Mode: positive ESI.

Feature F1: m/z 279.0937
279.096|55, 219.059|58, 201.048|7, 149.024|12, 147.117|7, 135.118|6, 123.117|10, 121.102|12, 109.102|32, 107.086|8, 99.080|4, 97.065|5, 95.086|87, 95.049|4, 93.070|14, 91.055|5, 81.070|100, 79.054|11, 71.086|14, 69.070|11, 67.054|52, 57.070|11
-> By mass alone: 95.086 C7H11+, 93.070 C7H9+, 91.055 C7H7+, 81.070 C6H9+, 79.054 C6H7+, 71.086 C5H11+, 69.070 C5H9+, 67.054 C5H7+, 57.070 C4H9+. No confident formula. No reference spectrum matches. Retention 586 s.

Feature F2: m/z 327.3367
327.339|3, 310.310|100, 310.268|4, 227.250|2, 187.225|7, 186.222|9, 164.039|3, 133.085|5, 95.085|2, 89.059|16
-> [M+H]+ of C20H42N2O; a weak lead is N-(2-aminoethyl)octadecanamide, CCCCCCCCCCCCCCCCCC(=O)NCCN or something close to it. Estimated probability 0.67. Retention 592 s.
Candidates for C20H42N2O [M+H]+, with the chance of each: N-(2-aminoethyl)octadecanamide, CCCCCCCCCCCCCCCCCC(=O)NCCN, p=67%; something else, p=33%
Peaks: 186.222 = C12H28N+ loss of C8H15NO; 310.310 = C20H40NO+ loss of NH3; 327.339 = precursor

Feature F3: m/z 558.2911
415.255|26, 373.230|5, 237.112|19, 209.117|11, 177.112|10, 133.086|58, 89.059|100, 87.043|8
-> Formula candidates: C27H44NO11+ 0.88. If C27H44NO11+: assigned ions: 237.112 C13H17O4+, 209.117 C12H17O3+, 177.112 C8H17O4+, 133.086 C6H13O3+, 89.059 C4H9O2+, 87.043 C4H7O2+. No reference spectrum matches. Retention 582 s.

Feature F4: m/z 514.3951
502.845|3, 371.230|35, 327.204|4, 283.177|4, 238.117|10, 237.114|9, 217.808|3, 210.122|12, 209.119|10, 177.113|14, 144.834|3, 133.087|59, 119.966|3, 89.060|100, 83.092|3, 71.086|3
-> [M+NH4]+ of C25H52O9; best candidate, uncertain: CCCCCCCCCOCCOCCOCCOCCOCCOCCOCCOCCO. This scan alone may not settle the call. Estimated probability 0.59. Retention 581 s.
Candidates for C25H52O9 [M+NH4]+, with the chance of each: CCCCCCCCCOCCOCCOCCOCCOCCOCCOCCOCCO, p=59%; something else, p=41%
Peaks: 89.060 = C4H9O2+; 133.087 = C6H13O3+

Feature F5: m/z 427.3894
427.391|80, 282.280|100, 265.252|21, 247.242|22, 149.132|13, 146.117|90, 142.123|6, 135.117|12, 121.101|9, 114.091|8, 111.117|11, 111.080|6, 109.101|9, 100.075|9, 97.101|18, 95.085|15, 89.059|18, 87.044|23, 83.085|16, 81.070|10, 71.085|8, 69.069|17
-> Ion formula probably C25H51N2O3+. Estimated probability 0.77. Retention 581 s.
Peaks: 69.069 = C5H9+; 71.085 = C5H11+; 81.070 = C6H9+; 83.085 = C6H11+; 87.044 = C4H7O2+; 95.085 = C7H11+; 97.101 = C7H13+; 100.075 = C5H10NO+; 109.101 = C8H13+; 111.080 = C7H11O+; 111.117 = C8H15+; 114.091 = C6H12NO+; 121.101 = C9H13+; 135.117 = C10H15+; 142.123 = C8H16NO+; 146.117 = C7H16NO2+; 149.132 = C11H17+; 265.252 = C18H33O+ loss of C7H18N2O2; 282.280 = C18H36NO+ loss of C7H15NO2; 427.391 = precursor

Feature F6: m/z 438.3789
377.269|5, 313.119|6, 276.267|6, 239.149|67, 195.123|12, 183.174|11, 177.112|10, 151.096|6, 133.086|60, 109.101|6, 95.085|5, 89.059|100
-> C23H52NO6+; most likely C23H48O6 as [M+NH4]+. No structure assigned. Class: Organooxygen compounds. Estimated probability 0.88. Retention 583 s.
Candidates for C23H48O6 [M+NH4]+, with the chance of each: 2-[2-[2-[2-(2-tridecoxyethoxy)ethoxy]ethoxy]ethoxy]ethanol, CCCCCCCCCCCCCOCCOCCOCCOCCOCCO, p=13%; CCCCCCCCCCCC(C)OCCOCCOCCOCCOCCO (in silico), p=8%; CCCCCCCC(CCCCC)OCCOCCOCCOCCOCCO, p=3%; something else, p=76%
Peaks: 95.085 = C7H11+; 109.101 = C8H13+; 151.096 = C6H15O4+; 183.174 = C12H23O+; 239.149 = C10H23O6+ loss of C13H29N

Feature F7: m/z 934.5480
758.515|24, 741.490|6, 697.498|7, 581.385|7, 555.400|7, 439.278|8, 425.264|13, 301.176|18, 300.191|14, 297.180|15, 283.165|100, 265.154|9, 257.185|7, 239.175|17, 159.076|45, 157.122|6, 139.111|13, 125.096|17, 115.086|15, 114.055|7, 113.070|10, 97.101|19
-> Losses from the precursor: C6H8O6 to 758.515. By mass alone: 159.076 C6H11N2O3+, 157.122 C9H17O2+, 139.111 C9H15O+, 125.096 C8H13O+, 115.086 C5H11N2O+, 114.055 C5H8NO2+, 113.070 C5H9N2O+, 97.101 C7H13+. No confident formula. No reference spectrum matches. Retention 612 s.

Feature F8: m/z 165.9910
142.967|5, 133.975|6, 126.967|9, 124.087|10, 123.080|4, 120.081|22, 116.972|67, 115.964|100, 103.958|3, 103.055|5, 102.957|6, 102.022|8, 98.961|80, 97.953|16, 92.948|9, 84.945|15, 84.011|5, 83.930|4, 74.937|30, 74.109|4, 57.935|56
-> Reads as inorganic or metal-containing ion. Estimated probability 0.80. Retention 600 s.

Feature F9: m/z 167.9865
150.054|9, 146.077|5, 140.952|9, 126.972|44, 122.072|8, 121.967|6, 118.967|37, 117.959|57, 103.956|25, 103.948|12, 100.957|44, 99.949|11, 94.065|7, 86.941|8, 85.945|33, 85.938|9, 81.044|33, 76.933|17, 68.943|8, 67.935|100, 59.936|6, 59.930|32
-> Reads as inorganic or metal-containing ion. Estimated probability 0.80. Retention 594 s.

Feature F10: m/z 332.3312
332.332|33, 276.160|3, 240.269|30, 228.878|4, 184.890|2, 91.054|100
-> [M]+ of C23H42N; probably Benzyl-dimethyl-tetradecylammonium, CCCCCCCCCCCCCC[N+](C)(C)Cc1ccccc1 or a near isomer. Class: Benzene and substituted derivatives. Estimated probability 0.90. Retention 585 s.
Candidates for C23H42N [M]+, with the chance of each: Benzyl-dimethyl-tetradecylammonium, CCCCCCCCCCCCCC[N+](C)(C)Cc1ccccc1, p=90%; something else, p=10%
Peaks: 91.054 = C7H7+; 240.269 = C16H34N+ loss of C7H8; 332.332 = precursor

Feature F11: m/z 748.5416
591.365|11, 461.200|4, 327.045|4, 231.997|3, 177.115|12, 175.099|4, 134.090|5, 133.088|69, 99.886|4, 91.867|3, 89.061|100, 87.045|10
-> Ion formula probably C36H78NO14+. Retention 603 s.

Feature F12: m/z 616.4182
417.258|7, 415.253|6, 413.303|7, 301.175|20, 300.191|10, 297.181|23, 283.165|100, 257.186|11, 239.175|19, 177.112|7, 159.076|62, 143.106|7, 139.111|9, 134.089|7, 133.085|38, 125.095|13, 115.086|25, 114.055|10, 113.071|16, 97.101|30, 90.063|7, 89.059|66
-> By mass alone: 159.076 C6H11N2O3+, 143.106 C8H15O2+, 139.111 C9H15O+, 133.085 C6H13O3+, 125.095 C8H13O+, 115.086 C5H11N2O+, 114.055 C5H8NO2+, 113.071 C5H9N2O+, 97.101 C7H13+, 89.059 C4H9O2+. No confident formula. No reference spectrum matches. Retention 600 s.

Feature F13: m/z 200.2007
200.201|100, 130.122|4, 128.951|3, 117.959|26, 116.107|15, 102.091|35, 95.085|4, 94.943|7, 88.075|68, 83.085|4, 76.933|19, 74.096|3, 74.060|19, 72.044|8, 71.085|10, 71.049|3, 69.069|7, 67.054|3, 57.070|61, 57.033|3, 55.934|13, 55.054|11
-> [M+H]+ of C12H25NO; probably Dodecanamide, CCCCCCCCCCCC(N)=O or a near isomer. Estimated probability 0.74. Retention 587 s.
Candidates for C12H25NO [M+H]+, with the chance of each: Dodecanamide, CCCCCCCCCCCC(N)=O, p=74%; something else, p=26%
Peaks: 55.054 = C4H7+ loss of C8H19NO; 57.033 = C3H5O+ loss of C9H21N; 57.070 = C4H9+ loss of C8H17NO; 67.054 = C5H7+ loss of C7H19NO; 69.069 = C5H9+ loss of C7H17NO; 71.049 = C4H7O+ loss of C8H19N; 71.085 = C5H11+ loss of C7H15NO; 72.044 = C3H6NO+ loss of C9H20; 74.060 = C3H8NO+ loss of C9H18; 74.096 = C4H12N+ loss of C8H14O; 83.085 = C6H11+ loss of C6H15NO; 88.075 = C4H10NO+ loss of C8H16; 95.085 = C7H11+ loss of C5H15NO; 102.091 = C5H12NO+ loss of C7H14; 116.107 = C6H14NO+ loss of C6H12; 130.122 = C7H16NO+ loss of C5H10; 200.201 = precursor

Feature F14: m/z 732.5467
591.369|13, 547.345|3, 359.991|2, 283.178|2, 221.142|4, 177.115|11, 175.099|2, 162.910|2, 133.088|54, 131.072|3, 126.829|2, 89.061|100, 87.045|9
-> Ion formula C36H78NO13+; adduct and structure open. This scan alone may not settle the call. Retention 578 s.

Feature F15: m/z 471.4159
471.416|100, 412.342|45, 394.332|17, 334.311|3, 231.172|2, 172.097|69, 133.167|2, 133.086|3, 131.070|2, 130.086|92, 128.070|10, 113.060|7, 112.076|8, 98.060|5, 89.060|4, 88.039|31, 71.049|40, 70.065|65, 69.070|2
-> Losses from the precursor: C3H9N to 412.342. Formula candidates: C27H55N2O4+ 0.64. If right, neutral C27H54N2O4, [M+H]+. If C27H55N2O4+: fragments: 412.342 C24H46NO4+, 394.332 C24H44NO3+, 172.097 C8H14NO3+, 130.086 C6H12NO2+, 128.070 C6H10NO2+, 113.060 C6H9O2+, 112.076 C6H10NO+, 98.060 C5H8NO+, 88.039 C3H6NO2+, 71.049 C4H7O+, 70.065 C4H8N+. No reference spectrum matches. Retention 583 s.

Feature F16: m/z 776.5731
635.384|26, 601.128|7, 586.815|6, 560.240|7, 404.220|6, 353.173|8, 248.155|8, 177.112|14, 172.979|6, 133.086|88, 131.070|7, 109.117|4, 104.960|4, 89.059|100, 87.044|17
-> Ion formula probably C38H82NO14+. Estimated probability 0.59. Retention 578 s.
Candidates for C38H78O14 [M+NH4]+, with the chance of each: CCCCCCCCCCCCOCCOCCOCCOCCOCCOCCOCCOCCOCCOCCOCCOCCOCCO, p=46%; something else, p=54%
Peaks: 87.044 = C4H7O2+; 89.059 = C4H9O2+; 131.070 = C6H11O3+; 133.086 = C6H13O3+; 177.112 = C8H17O4+; 353.173 = C22H25O4+

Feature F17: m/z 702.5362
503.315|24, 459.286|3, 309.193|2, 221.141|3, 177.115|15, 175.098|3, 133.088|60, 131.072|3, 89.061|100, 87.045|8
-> Ion formula probably C35H76NO12+. Retention 597 s.

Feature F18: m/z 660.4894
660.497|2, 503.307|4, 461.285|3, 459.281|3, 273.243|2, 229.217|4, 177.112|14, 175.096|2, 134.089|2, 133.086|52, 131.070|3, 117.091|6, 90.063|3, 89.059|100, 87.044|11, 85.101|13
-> [M+NH4]+ of C32H66O12; a weak lead is CCCCCCCCCCOCCOCCOCCOCCOCCOCCOCCOCCOCCOCCOCCO or something close to it. Class: Organooxygen compounds. Estimated probability 0.58. Retention 611 s.
Candidates for C32H66O12 [M+NH4]+, with the chance of each: CCCCCCCCCCOCCOCCOCCOCCOCCOCCOCCOCCOCCOCCOCCO, p=58%; something else, p=42%
Peaks: 85.101 = C6H13+; 87.044 = C4H7O2+; 89.059 = C4H9O2+; 117.091 = C6H13O2+; 133.086 = C6H13O3+; 177.112 = C8H17O4+; 229.217 = C14H29O2+; 503.307 = C22H47O12+ loss of C10H23N

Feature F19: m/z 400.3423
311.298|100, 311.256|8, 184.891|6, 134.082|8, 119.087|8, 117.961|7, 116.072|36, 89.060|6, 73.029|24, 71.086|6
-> By mass alone: 89.060 C4H9O2+, 71.086 C5H11+. No confident formula. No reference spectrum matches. Retention 608 s.

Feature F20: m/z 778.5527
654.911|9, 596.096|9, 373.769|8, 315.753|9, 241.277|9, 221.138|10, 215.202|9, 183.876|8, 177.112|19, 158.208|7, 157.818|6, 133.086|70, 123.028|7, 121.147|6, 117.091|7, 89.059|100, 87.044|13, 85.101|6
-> C37H80NO15+; most likely C37H76O15 as [M+NH4]+. No structure assigned. Estimated probability 0.75. Retention 586 s.
Candidates for C37H76O15 [M+NH4]+, with the chance of each: CCCCCCCCCOCCOCCOCCOCCOCCOCCOCCOCCOCCOCCOCCOCCOCCOCCO, p=38%; something else, p=62%
Peaks: 85.101 = C6H13+; 87.044 = C4H7O2+; 89.059 = C4H9O2+; 117.091 = C6H13O2+; 123.028 = C3H7O5+; 133.086 = C6H13O3+; 177.112 = C8H17O4+; 221.138 = C10H21O5+

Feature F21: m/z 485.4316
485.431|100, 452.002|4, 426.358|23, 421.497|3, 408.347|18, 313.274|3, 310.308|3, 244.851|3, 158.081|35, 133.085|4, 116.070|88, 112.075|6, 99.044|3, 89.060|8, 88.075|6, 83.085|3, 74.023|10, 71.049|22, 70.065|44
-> Losses from the precursor: C3H9N to 426.358. Formula candidates: C28H57N2O4+ 0.90. If C28H57N2O4+: main product ions: 426.358 C25H48NO4+, 408.347 C25H46NO3+, 158.081 C7H12NO3+, 116.070 C5H10NO2+, 112.075 C6H10NO+, 88.075 C4H10NO+, 74.023 C2H4NO2+, 71.049 C4H7O+, 70.065 C4H8N+. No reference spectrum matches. Retention 597 s.

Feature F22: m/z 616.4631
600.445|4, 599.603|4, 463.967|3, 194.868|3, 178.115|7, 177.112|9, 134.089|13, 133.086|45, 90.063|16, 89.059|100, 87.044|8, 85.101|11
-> [M+NH4]+ of C30H62O11; a weak lead is CCCCCCCCCCOCCOCCOCCOCCOCCOCCOCCOCCOCCOCCO or something close to it. Class: Organooxygen compounds. Estimated probability 0.59. Retention 612 s.
Candidates for C30H62O11 [M+NH4]+, with the chance of each: CCCCCCCCCCOCCOCCOCCOCCOCCOCCOCCOCCOCCOCCO, p=59%; something else, p=41%
Peaks: 85.101 = C6H13+; 87.044 = C4H7O2+; 89.059 = C4H9O2+; 133.086 = C6H13O3+; 177.112 = C8H17O4+

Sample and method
Organism or sample type: Amycolatopsis japonicum
Acquired on: Orbitrap ID-X
Preparation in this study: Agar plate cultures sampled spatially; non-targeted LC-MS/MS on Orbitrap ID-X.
Genotype: EDDS gene deletion mutant
Setting: agar plate
Study: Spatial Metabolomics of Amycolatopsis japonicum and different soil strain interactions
